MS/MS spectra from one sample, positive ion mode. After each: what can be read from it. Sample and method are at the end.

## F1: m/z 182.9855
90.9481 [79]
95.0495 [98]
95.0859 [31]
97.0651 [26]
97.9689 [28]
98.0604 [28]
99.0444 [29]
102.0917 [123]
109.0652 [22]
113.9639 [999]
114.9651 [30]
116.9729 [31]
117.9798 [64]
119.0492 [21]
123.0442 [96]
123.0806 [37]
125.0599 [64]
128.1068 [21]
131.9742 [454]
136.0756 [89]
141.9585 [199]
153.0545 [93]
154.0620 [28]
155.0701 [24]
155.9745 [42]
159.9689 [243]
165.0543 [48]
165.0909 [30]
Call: Reads as iron adduct ion (FeC5H7N2O2+). This scan alone may not settle the call. Eluted at 0.6 min.

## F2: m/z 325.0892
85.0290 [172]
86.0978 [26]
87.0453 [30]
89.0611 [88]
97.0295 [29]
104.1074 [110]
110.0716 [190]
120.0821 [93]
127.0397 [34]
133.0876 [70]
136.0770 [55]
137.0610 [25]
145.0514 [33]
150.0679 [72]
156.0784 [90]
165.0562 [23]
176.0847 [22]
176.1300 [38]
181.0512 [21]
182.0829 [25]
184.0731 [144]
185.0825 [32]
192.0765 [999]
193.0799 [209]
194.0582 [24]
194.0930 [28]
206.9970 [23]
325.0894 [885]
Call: Ion formula probably C13H18NaO8+. This scan alone may not settle the call. Eluted at 0.6 min.
Peak assignments: 325.0894 = precursor; 184.0731 = C9H12O4+•; 85.0290 = C4H5O2+

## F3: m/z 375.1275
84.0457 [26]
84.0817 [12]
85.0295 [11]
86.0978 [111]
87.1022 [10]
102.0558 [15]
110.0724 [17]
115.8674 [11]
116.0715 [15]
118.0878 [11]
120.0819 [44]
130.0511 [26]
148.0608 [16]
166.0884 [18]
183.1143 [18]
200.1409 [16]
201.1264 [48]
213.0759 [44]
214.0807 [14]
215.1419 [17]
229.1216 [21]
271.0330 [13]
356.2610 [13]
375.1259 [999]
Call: Ion C15H20N4NaO6+, likely [M+Na]+ of C15H20N4O6; structure open. Another ion of the same compound would help confirm this. Eluted at 0.6 min.
Peak assignments: 375.1259 = precursor; 271.0330 = C11H8N2NaO5+; 229.1216 = C13H15N3O+•; 215.1419 = C13H17N3+•; 213.0759 = C10H13O5+; 201.1264 = C12H15N3+•; 200.1409 = C12H19NNa+; 148.0608 = C5H10NO4+; 130.0511 = C6H7N2Na+•; 116.0715 = C5H10NO2+; 102.0558 = C4H8NO2+; 85.0295 = C4H5O2+; 84.0817 = C5H10N+

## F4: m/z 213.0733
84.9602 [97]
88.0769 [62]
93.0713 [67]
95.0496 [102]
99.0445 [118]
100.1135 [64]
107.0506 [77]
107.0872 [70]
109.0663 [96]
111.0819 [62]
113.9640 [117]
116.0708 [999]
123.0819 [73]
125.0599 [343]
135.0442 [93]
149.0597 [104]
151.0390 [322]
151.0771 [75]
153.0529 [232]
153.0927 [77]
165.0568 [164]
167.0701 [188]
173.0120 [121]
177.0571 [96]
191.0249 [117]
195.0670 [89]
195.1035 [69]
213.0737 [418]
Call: Ion formula probably C8H14NaO5+. Another ion of the same compound would help confirm this. Eluted at 0.6 min.

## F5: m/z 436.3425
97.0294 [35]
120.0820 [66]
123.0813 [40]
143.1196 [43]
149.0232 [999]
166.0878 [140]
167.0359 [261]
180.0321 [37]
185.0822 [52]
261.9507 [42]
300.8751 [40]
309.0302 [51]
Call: Ion formula probably C26H46NO4+. Likely class: Benzene and substituted derivatives. Eluted at 0.6 min.
Peak assignments: 149.0232 = C8H5O3+
Possible structures for C26H42O4 [M+NH4]+ (probability): Dinonyl phthalate, CCCCCCCCCOC(=O)c1ccccc1C(=O)OCCCCCCCCC 13%; 2-octadecoxycarbonylbenzoic acid, CCCCCCCCCCCCCCCCCCOC(=O)c1ccccc1C(=O)O 8%; Octyl decyl phthalate, CCCCCCCCCCOC(=O)c1ccccc1C(=O)OCCCCCCCC 6%; none of these 73%

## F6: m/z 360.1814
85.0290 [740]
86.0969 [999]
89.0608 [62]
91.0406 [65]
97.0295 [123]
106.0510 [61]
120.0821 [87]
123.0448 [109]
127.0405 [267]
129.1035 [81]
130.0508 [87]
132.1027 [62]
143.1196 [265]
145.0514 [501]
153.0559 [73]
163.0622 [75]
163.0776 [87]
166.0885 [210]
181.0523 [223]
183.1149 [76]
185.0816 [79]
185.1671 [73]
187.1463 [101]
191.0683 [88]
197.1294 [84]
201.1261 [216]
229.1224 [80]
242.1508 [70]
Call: Ion formula probably C20H26NO5+. This scan alone may not settle the call. Eluted at 0.6 min.
Peak assignments: 229.1224 = C15H17O2+; 185.0816 = C9H13O4+; 181.0523 = C12H7NO+•; 123.0448 = C7H7O2+; 85.0290 = C4H5O2+

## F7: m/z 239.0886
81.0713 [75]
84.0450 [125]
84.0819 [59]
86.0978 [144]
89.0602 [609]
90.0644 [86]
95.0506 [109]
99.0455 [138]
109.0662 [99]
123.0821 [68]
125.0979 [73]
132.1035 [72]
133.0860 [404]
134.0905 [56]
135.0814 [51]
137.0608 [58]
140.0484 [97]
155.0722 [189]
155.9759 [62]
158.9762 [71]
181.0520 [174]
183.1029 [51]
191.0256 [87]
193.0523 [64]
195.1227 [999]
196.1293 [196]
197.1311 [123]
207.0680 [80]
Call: Small ions: 133.0860 C6H13O3+, 89.0602 C4H9O2+. Formula: undetermined. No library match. Eluted at 0.6 min.

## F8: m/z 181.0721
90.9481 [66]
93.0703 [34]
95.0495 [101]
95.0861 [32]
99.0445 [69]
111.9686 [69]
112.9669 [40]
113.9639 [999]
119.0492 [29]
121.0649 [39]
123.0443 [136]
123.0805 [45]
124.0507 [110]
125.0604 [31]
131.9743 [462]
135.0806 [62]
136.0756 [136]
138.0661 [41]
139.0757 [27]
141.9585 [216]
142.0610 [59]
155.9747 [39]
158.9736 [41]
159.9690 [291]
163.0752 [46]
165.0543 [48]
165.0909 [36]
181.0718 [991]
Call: Ion formula probably C7H9N4O2+. Much of the strong signal is not assigned to this ion. Eluted at 0.6 min.

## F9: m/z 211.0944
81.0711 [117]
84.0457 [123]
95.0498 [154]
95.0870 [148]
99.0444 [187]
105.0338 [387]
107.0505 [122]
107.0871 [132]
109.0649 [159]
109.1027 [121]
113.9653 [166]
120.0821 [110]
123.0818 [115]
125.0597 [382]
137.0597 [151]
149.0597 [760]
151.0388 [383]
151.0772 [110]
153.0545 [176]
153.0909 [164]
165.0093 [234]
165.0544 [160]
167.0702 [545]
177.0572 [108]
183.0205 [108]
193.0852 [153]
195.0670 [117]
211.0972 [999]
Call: Precursor loses H2O to 193.0852. Small ions: 153.0545 C8H9O3+, 99.0444 C5H7O2+. Formula: undetermined. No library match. Eluted at 0.6 min.

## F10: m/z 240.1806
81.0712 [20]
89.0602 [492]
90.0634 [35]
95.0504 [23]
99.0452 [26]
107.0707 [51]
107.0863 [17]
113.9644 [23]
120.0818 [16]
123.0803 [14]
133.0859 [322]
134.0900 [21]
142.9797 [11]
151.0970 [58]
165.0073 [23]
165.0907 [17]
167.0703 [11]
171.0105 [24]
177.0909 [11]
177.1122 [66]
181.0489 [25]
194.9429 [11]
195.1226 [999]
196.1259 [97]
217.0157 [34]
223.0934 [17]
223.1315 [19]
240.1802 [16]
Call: Likely 3,6,9,12-Tetraoxatetradecan-1-ol, CCOCCOCCOCCOCCO (C10H22O5, [M+NH4]+). Likely class: Organooxygen compounds. Eluted at 0.6 min.
Peak assignments: 240.1802 = precursor; 195.1226 = C8H19O5+ loss of C2H7N; 177.1122 = C8H17O4+ loss of C2H9NO; 151.0970 = C6H15O4+ (*OCCOCCOCCO); 107.0707 = C4H11O3+ (*OCCOCCO); 89.0602 = C4H9O2+
Possible structures for C10H22O5 [M+NH4]+ (probability): 3,6,9,12-Tetraoxatetradecan-1-ol, CCOCCOCCOCCOCCO 72%; none of these 28%

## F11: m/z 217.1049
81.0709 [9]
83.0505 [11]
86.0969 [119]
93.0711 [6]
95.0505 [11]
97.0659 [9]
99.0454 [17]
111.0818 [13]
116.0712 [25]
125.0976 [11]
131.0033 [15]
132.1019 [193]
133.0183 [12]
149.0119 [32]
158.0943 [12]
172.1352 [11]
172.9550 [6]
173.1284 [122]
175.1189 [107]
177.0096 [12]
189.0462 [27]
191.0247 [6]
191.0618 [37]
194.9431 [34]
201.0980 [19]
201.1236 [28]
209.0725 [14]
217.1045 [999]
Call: Small ions: 86.0969 C5H12N+. Formula: undetermined. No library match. Eluted at 0.7 min.

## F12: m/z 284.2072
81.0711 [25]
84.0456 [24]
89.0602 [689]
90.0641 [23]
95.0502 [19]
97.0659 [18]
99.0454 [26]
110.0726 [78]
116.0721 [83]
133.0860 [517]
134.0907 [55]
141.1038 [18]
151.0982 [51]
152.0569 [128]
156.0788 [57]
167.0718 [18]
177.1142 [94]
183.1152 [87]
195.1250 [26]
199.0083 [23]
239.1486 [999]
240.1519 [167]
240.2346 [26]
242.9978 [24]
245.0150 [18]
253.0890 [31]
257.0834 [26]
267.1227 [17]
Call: Ion C12H30NO6+, likely [M+NH4]+ of C12H26O6; structure open. This scan alone may not settle the call. Eluted at 0.7 min.
Peak assignments: 239.1486 = C10H23O6+ loss of C2H7N; 133.0860 = C6H13O3+; 89.0602 = C4H9O2+

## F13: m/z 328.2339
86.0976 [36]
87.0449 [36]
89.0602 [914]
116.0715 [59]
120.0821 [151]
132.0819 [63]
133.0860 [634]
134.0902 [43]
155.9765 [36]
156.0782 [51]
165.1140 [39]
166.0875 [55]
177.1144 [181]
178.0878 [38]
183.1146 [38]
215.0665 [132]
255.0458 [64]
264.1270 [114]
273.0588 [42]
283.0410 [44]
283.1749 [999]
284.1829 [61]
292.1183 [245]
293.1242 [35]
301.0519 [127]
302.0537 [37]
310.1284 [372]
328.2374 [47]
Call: [M+NH4]+ of C14H30O7; best candidate, uncertain: CCOCCOCCOCCOCCOCCOCCO. Likely class: Organooxygen compounds. This scan alone may not settle the call. Eluted at 0.7 min.
Peak assignments: 283.1749 = C12H27O7+ loss of C2H7N; 177.1144 = C11H15NO+•; 133.0860 = C6H13O3+; 89.0602 = C4H9O2+
Possible structures for C14H30O7 [M+NH4]+ (probability): CCOCCOCCOCCOCCOCCOCCO 54%; none of these 46%

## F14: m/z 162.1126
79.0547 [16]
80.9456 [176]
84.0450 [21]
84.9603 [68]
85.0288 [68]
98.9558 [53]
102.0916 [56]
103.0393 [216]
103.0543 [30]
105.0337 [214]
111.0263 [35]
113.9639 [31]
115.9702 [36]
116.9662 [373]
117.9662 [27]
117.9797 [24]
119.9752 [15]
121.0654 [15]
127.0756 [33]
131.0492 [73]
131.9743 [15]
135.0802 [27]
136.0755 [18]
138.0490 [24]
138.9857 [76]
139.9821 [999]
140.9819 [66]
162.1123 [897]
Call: Composition C7H16NO3+; not identified further. Much of the strong signal is not assigned to this ion. Eluted at 0.7 min.

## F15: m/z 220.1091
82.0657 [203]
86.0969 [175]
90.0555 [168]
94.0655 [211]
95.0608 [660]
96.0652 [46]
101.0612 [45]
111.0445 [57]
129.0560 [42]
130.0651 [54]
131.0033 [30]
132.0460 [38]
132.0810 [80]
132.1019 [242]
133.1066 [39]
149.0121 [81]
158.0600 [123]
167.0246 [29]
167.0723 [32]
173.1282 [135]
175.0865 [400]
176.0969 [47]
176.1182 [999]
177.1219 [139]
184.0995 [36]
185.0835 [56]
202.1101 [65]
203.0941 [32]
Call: Ion C11H14N3O2+, likely [M+H]+ of C11H13N3O2; structure open. Eluted at 0.7 min.
Peak assignments: 176.1182 = C10H14N3+ loss of CO2; 175.0865 = C10H11N2O+ loss of CH3NO; 158.0600 = C10H8NO+ loss of CH6N2O; 132.0810 = C9H10N+ loss of C2H4N2O2; 130.0651 = C9H8N+ loss of C2H6N2O2; 111.0445 = C6H7O2+; 95.0608 = C5H7N2+; 94.0655 = C6H8N+; 90.0555 = C3H8NO2+; 82.0657 = C5H8N+

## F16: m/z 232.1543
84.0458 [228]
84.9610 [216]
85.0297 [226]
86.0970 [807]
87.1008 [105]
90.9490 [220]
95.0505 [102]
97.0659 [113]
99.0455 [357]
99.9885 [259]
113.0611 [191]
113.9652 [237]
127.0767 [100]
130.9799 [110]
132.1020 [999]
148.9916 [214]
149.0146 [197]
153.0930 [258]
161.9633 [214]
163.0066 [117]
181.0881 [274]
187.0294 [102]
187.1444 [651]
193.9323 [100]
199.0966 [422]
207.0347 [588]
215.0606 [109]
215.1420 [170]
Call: Ion formula probably C11H22NO4+. Much of the strong signal is not assigned to this ion. Eluted at 0.7 min.

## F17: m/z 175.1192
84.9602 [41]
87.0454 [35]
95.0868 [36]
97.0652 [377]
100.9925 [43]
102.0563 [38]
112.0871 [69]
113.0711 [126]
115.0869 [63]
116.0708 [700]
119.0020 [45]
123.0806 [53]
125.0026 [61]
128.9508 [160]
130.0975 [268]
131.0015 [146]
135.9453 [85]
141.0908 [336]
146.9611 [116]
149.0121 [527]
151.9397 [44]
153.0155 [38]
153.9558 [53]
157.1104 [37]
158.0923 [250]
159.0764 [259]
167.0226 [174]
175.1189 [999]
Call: Likely Arginine, NC(N)=NCCCC(N)C(=O)O or a close isomer (C6H14N4O2, [M+H]+). Eluted at 0.7 min.

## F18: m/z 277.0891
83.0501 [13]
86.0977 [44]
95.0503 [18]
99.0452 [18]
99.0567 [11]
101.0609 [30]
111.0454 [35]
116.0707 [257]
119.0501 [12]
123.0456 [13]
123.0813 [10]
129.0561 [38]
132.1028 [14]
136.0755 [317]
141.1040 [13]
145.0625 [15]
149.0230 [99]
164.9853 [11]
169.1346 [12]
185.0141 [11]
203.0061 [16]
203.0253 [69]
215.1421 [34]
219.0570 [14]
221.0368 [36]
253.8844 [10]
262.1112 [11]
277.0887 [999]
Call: Small ions: 116.0707 C5H10NO2+. Formula: undetermined. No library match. Eluted at 0.7 min.

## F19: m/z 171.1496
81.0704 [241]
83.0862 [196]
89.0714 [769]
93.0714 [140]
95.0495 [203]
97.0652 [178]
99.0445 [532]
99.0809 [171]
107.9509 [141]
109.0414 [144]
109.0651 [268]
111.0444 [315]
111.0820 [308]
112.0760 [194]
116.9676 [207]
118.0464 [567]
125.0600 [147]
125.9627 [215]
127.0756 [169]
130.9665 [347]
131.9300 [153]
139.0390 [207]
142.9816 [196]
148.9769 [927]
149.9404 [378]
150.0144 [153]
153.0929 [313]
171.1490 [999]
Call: Ion formula probably C9H19N2O+. This scan alone may not settle the call. Much of the strong signal is not assigned to this ion. Eluted at 0.8 min.

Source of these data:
Listed for the study as a whole: Homo sapiens, environmental samples
MS platform: Orbitrap (Q-Exactive)
Preparation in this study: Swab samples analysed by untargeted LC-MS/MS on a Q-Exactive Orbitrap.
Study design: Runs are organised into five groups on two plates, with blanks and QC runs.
Material: swab
